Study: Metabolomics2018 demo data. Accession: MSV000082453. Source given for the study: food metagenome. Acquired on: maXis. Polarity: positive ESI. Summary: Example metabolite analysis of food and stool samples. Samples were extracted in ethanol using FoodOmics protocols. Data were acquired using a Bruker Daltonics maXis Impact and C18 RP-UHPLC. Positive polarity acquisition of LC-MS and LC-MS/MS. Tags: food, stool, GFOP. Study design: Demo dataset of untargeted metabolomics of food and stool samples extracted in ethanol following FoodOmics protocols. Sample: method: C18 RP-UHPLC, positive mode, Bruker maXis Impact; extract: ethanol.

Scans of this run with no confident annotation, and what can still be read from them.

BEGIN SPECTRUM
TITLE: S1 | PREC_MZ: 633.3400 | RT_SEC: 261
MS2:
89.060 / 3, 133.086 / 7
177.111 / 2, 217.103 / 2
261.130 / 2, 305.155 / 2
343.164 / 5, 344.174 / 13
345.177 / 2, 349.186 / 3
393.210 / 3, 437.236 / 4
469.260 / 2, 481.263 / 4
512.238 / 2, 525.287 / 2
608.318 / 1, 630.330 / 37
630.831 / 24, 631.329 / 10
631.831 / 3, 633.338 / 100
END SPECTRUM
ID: Small ions: 133.086 C6H13O3+, 89.060 C4H9O2+. Possible markers: 133.086 (polyethylene glycol unit). Formula: undetermined. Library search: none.

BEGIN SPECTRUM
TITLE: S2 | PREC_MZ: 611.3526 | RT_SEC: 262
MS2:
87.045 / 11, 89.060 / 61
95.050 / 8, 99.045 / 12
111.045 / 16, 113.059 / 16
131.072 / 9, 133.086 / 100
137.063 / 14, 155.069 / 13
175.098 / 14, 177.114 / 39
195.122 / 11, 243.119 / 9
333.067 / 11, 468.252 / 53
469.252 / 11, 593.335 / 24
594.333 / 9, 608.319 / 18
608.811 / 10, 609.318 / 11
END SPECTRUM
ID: Small ions: 133.086 C6H13O3+, 95.050 C6H7O+, 89.060 C4H9O2+. Possible markers: 133.086 (polyethylene glycol unit), 89.060 (polyethylene glycol unit). Formula: undetermined. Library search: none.

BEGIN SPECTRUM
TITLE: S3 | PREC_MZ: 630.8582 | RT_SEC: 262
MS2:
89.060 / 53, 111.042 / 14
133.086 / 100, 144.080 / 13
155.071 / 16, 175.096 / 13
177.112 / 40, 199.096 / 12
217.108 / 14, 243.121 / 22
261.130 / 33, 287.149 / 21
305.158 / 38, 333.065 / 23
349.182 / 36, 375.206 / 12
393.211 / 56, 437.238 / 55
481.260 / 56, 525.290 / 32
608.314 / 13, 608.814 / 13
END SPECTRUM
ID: Small ions: 155.071 C8H11O3+, 89.060 C4H9O2+. Possible markers: 89.060 (polyethylene glycol unit). Formula: undetermined. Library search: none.

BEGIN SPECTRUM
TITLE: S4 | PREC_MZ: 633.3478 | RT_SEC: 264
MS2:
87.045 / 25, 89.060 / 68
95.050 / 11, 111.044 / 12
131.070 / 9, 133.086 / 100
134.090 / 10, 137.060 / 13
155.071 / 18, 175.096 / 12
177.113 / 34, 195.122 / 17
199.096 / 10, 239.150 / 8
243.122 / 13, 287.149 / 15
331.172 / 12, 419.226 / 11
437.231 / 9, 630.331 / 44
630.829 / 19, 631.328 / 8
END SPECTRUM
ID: Small ions: 111.044 C6H7O2+, 95.050 C6H7O+, 89.060 C4H9O2+. Possible markers: 89.060 (polyethylene glycol unit). Formula: undetermined. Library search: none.

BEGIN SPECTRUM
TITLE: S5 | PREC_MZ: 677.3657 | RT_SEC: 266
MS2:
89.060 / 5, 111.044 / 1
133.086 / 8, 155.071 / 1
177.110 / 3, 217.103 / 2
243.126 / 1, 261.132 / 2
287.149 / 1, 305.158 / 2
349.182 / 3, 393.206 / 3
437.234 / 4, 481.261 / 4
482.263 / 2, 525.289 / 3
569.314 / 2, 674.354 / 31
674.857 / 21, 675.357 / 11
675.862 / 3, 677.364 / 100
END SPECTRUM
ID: Small ions: 133.086 C6H13O3+, 89.060 C4H9O2+. Possible markers: 133.086 (polyethylene glycol unit), 89.060 (polyethylene glycol unit). Formula: undetermined. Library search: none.

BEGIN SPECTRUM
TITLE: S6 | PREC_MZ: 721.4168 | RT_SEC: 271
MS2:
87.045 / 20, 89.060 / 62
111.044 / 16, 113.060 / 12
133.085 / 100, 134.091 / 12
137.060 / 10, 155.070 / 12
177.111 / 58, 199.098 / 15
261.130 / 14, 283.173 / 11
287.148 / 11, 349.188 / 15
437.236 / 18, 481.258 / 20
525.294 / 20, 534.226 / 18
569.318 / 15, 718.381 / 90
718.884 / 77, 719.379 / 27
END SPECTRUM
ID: Small ions: 137.060 C8H9O2+, 113.060 C6H9O2+, 111.044 C6H7O2+, 89.060 C4H9O2+, 87.045 C4H7O2+. Possible markers: 89.060 (polyethylene glycol unit). Formula: undetermined. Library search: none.

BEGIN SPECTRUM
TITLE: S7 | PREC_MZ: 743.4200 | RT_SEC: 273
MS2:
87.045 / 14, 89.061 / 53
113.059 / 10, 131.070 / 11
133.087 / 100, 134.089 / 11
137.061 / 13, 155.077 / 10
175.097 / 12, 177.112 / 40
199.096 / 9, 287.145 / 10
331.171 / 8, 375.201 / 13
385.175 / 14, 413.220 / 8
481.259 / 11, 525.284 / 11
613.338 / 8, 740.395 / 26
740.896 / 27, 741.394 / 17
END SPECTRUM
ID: Small ions: 133.087 C6H13O3+, 89.061 C4H9O2+, 87.045 C4H7O2+. Possible markers: 133.087 (polyethylene glycol unit), 89.061 (polyethylene glycol unit). Formula: undetermined. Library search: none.

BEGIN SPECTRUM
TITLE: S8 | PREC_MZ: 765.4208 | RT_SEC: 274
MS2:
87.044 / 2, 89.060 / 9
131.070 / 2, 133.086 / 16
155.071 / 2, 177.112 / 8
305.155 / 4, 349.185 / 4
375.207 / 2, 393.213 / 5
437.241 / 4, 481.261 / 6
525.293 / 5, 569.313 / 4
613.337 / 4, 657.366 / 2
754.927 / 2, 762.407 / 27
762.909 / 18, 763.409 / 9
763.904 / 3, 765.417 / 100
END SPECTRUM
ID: Small ions: 155.071 C8H11O3+, 133.086 C6H13O3+, 89.060 C4H9O2+. Possible markers: 133.086 (polyethylene glycol unit), 89.060 (polyethylene glycol unit). Formula: undetermined. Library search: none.

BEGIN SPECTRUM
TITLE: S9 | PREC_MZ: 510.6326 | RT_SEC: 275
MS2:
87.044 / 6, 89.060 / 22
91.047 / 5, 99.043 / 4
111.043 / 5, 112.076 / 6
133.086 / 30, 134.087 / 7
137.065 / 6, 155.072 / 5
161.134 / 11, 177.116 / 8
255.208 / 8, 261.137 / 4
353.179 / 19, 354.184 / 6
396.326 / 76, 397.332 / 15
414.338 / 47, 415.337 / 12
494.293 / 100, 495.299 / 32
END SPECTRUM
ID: Small ions: 112.076 C6H10NO+, 89.060 C4H9O2+, 87.044 C4H7O2+. Possible markers: 89.060 (polyethylene glycol unit). Formula: undetermined. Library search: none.

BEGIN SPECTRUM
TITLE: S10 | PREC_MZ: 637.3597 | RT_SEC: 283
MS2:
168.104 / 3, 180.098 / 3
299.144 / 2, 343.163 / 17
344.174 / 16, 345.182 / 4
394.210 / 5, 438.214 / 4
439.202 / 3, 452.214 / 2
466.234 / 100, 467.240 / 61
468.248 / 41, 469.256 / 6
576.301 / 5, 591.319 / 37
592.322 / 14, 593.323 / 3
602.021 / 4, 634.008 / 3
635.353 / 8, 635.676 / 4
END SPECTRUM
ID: Ion formula probably C35H49N4O7+.
Peaks:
591.319 = C33H43N4O6+ (C2H6O lost)
466.234 = C26H32N3O5+
345.182 = C19H25N2O4+
344.174 = C19H24N2O4+•

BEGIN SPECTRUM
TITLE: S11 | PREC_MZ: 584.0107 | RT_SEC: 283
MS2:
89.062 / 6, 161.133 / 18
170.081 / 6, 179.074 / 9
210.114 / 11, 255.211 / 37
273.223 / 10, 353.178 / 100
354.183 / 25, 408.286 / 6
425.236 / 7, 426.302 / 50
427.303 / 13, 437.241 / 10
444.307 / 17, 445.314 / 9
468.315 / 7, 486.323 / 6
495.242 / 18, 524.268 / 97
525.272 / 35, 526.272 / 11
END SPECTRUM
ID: Formula: undetermined. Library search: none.

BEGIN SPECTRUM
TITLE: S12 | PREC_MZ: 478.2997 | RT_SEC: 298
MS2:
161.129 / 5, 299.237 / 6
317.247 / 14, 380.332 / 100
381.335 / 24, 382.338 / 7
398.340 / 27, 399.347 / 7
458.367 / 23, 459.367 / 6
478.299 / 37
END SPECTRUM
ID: Ion formula probably C27H44NO4S+. Likely class: Steroids and steroid derivatives.
Peaks:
478.299 = precursor
380.332 = C27H42N+ (H2O4S lost)
317.247 = C21H33O2+
299.237 = C21H31O+

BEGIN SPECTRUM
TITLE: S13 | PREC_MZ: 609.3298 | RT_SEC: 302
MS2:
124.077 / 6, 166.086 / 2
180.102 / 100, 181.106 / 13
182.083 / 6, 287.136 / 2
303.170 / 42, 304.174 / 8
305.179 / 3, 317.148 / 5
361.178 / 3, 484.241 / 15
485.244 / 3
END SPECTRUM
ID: C33H45N4O7+; most likely C33H44N4O7 as [M+H]+. No structure assigned. Likely class: Tetrapyrroles and derivatives.
Structure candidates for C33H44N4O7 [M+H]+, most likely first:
CCC1=C(C)C(Cc2[nH]c(Cc3[nH]c(CC4NC(=O)C(C)=C4CCO)c(C)c3CCC(=O)O)c(CCC(=O)O)c2C)NC1=O: 30%
CC=C1C(=O)NC(Cc2[nH]c(Cc3[nH]c(=CC4NC(=O)C(C)C4CC)c(=CO)c3CCC(=O)O)c(CCC(=O)O)c2C)C1C: 4%
CCC1C(=O)NC(Cc2[nH]c(Cc3[nH]c(C=C4NC(=O)C(C)C4CC)c(C)c3CCC(=O)O)c(CCC(=O)O)c2C)C1=CO: 4%
something else: 62%
Peaks:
303.170 = C17H23N2O3+
180.102 = C10H14NO2+
124.077 = C7H10NO+

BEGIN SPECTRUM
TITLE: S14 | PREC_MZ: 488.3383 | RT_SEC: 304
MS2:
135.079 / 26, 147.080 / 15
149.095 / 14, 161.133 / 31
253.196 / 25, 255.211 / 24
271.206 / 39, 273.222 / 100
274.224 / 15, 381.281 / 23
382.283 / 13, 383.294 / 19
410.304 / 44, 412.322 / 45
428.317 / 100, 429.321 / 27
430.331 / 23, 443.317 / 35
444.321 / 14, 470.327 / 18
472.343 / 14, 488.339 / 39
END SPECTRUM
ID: [M+H]+ of C29H45NO5; a weak lead is CC(=O)OC1CCC2(C)C(CCC3C2CCC2(C)C3CC3OC4(OCC(C)CC4=NO)C(C)C32)C1 or something close to it. Likely class: Steroids and steroid derivatives.
Structure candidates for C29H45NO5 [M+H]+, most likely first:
CC(=O)OC1CCC2(C)C(CCC3C2CCC2(C)C3CC3OC4(OCC(C)CC4=NO)C(C)C32)C1: 35%
CC(=O)OC1CCC2(C)C(CCC3C2CCC2(C)C3CC3OC4(CC(C)CO4)C(=NO)C(C)C32)C1: 12%
something else: 53%
Peaks:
488.339 = precursor
470.327 = C29H44NO4+ (H2O lost)
443.317 = C28H43O4+ (CH3NO lost)
430.331 = C27H44NO3+ (C2H2O2 lost)
428.317 = C27H42NO3+ (C2H4O2 lost)
412.322 = C27H42NO2+ (C2H4O3 lost)
410.304 = C24H42O5+•
383.294 = C26H39O2+
273.222 = C19H29O+
271.206 = C19H27O+
255.211 = C19H27+
253.196 = C19H25+
161.133 = C12H17+
147.080 = C10H11O+

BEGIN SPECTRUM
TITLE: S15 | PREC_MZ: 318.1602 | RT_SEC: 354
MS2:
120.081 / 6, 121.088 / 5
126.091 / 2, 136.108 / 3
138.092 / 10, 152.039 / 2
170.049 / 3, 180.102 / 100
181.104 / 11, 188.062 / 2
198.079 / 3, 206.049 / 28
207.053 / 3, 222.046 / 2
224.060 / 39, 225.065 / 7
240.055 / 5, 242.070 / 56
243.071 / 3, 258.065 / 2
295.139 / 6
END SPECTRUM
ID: Small ions: 138.092 C8H12NO+, 120.081 C8H10N+. Formula: undetermined. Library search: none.

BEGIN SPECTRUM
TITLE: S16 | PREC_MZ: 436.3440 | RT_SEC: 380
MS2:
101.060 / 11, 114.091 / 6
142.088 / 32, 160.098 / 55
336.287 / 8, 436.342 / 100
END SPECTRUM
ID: Ion formula probably C26H46NO4+. A better scan would help confirm this.
Peaks:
436.342 = precursor
160.098 = C7H14NO3+
114.091 = C6H12NO+
101.060 = C5H9O2+

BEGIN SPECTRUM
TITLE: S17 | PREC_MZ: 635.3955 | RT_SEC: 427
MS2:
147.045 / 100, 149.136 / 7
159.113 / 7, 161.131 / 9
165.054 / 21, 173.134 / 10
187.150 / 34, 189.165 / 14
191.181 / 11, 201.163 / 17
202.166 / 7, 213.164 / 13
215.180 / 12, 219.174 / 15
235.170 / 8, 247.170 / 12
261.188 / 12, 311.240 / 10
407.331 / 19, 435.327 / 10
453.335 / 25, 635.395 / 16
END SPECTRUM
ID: [M+H]+ of C39H54O7; a weak lead is CC1(C)CCC2(C(=O)O)CCC3(C)C(=CCC4C5(C)CC(O)C(O)C(C)(COC(=O)C=Cc6ccc(O)cc6)C5CCC43C)C2C1 or something close to it.
Structure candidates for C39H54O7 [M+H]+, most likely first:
3-O-Coumaroylarjunolic acid, CC1(C)CCC2(C(=O)O)CCC3(C)C(=CCC4C5(C)CC(O)C(OC(=O)C=Cc6ccc(O)cc6)C(C)(CO)C5CCC43C)C2C1: 7%
3-O-trans-p-coumaroyltormentic acid, CC1CCC2(C(=O)O)CCC3(C)C(=CCC4C5(C)CC(O)C(OC(=O)C=Cc6ccc(O)cc6)C(C)(C)C5CCC43C)C2C1(C)O: 5%
3-O-Coumaroylasiatic acid, CC1CCC2(C(=O)O)CCC3(C)C(=CCC4C5(C)CC(O)C(OC(=O)C=Cc6ccc(O)cc6)C(C)(CO)C5CCC43C)C2C1C: 4%
CC1(C)CCC2(C(=O)O)CCC3(C)C(=CCC4C5(C)CC(O)C(O)C(C)(COC(=O)C=Cc6ccc(O)cc6)C5CCC43C)C2C1: 4%
something else: 80%
Peaks:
635.395 = precursor
453.335 = C30H45O3+
435.327 = C30H43O2+
407.331 = C29H43O+
247.170 = C16H23O2+
235.170 = C15H23O2+
219.174 = C15H23O+
215.180 = C16H23+
213.164 = C16H21+
189.165 = C14H21+
165.054 = C9H9O3+
147.045 = C9H7O2+

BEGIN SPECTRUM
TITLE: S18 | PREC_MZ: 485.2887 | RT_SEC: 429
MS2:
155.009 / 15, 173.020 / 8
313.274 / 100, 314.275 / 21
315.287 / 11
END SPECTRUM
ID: A weak lead: LPG 16:0, C22H45O9P, [M+H]+.
Peaks:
313.274 = C19H37O3+

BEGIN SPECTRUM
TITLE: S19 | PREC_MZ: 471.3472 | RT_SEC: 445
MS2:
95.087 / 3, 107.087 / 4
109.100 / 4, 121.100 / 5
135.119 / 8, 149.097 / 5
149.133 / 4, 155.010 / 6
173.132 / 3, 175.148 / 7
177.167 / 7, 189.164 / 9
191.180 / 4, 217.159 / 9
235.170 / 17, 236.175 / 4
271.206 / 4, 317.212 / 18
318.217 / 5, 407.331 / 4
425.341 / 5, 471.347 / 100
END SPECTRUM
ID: Likely enoxolone, CC1(C(=O)O)CCC2(C)CCC3(C)C(=CC(=O)C4C5(C)CCC(O)C(C)(C)C5CCC43C)C2C1 (C30H46O4, [M+H]+).
Structure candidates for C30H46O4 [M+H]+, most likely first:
enoxolone, CC1(C(=O)O)CCC2(C)CCC3(C)C(=CC(=O)C4C5(C)CCC(O)C(C)(C)C5CCC43C)C2C1: 84%
something else: 16%
Peaks:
471.347 = precursor
425.341 = C29H45O2+ (CH2O2 lost)
407.331 = C29H43O+ (CH2O2 + H2O lost)
317.212 = C20H29O3+
271.206 = C19H27O+
235.170 = C15H23O2+
217.159 = C15H21O+
191.180 = C14H23+
189.164 = C14H21+
175.148 = C13H19+
173.132 = C13H17+
149.133 = C11H17+
149.097 = C10H13O+

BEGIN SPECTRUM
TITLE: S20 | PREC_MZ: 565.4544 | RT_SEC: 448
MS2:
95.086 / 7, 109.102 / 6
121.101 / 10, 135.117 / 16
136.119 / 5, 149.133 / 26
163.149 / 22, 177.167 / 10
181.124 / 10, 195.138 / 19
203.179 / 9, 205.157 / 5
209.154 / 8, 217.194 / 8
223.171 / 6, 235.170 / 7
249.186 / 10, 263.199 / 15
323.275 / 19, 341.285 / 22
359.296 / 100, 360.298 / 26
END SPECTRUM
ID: Small ions: 163.149 C12H19+, 149.133 C11H17+, 135.117 C10H15+, 121.101 C9H13+, 109.102 C8H13+. Formula: undetermined. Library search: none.

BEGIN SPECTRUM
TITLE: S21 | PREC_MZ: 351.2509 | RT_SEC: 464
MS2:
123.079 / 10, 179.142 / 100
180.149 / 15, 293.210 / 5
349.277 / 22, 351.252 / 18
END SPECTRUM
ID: Composition C19H36NaO4+; not identified further. This ion alone may not settle the call.

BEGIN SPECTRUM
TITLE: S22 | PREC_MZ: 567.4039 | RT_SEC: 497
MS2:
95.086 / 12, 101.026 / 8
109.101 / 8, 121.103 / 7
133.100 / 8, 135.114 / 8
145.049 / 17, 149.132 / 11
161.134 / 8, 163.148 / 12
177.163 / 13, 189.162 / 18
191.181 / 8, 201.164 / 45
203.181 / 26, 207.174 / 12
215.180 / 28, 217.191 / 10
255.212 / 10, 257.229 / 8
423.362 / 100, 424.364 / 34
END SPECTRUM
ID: Ion formula probably C36H55O5+. The call may need more than this one scan.
Peaks:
423.362 = C30H47O+
255.212 = C19H27+
215.180 = C16H23+
201.164 = C15H21+
177.163 = C13H21+
163.148 = C12H19+
145.049 = C6H9O4+
109.101 = C8H13+
95.086 = C7H11+
